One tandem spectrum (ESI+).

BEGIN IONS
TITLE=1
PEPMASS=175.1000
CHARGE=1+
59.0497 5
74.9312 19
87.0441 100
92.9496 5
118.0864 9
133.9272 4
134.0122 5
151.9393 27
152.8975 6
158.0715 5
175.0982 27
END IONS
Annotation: No formula scored well. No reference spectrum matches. tR 505 s.

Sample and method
Mass spectrometer: Q Exactive
Study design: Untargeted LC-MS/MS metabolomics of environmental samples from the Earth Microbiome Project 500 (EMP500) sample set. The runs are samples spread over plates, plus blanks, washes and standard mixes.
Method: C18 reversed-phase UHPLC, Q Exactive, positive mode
Run type: blank
Dataset: EMP 500 Metabolomics
Tags: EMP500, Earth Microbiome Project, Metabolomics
